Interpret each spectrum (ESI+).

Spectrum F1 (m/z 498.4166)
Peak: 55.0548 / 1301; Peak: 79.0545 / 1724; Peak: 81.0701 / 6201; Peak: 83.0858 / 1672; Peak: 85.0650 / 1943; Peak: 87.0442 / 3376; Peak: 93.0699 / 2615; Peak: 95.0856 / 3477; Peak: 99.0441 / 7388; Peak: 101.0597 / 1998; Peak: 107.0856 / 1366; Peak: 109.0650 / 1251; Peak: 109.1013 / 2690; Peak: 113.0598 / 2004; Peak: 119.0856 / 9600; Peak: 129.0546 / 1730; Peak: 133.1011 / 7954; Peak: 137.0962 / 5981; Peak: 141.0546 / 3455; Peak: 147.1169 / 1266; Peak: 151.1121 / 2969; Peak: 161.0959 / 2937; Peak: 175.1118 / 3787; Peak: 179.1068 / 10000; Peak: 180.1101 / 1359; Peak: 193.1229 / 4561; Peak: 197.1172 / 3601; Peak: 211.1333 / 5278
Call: Tentative composition C29H56NO5+. Another ion of the same compound would help confirm this. Estimated probability 0.60. RT 348 s.

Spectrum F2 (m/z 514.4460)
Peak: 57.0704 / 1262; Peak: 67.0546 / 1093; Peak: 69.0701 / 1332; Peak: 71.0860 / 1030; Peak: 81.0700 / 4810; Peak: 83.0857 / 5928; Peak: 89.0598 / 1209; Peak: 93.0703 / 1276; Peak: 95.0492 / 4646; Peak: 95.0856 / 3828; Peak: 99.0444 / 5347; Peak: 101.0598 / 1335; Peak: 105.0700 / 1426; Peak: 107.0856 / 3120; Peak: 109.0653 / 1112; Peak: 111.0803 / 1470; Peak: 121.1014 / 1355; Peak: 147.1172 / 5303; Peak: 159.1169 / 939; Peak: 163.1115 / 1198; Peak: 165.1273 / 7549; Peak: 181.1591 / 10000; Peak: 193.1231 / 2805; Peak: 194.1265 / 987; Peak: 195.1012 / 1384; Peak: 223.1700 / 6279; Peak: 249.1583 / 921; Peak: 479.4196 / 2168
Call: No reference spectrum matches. Ranked ion formulas (unconfirmed): C30H60NO5+ (score 0.83, explains 96%). Fragments with one fitting formula: 147.1172 C11H15+, 99.0444 C5H7O2+, 95.0856 C7H11+, 83.0857 C6H11+, 81.0700 C6H9+. RT 346 s.

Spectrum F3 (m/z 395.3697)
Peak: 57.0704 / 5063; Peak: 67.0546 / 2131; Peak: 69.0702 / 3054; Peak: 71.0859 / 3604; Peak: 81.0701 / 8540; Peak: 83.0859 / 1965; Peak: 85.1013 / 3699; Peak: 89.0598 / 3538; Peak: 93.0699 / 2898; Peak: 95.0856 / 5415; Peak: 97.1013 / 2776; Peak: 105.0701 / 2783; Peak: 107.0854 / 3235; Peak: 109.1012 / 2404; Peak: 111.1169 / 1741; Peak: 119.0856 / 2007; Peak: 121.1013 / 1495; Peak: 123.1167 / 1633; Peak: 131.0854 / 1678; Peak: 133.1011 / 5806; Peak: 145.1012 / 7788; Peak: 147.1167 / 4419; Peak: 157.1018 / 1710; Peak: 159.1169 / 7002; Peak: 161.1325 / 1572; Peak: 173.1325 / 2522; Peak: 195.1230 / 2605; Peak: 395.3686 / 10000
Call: C29H47+; most likely C29H50O2 as [M+H-2H2O]+. No structure assigned. Class: Steroids and steroid derivatives. Estimated probability 0.86. RT 347 s.

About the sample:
Source: Homo sapiens
Mass spectrometer: Q Exactive
Material: arm skin swab
Extract: ethanol-water (9:1)
Method: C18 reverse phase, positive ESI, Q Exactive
Time: day 6
Accession: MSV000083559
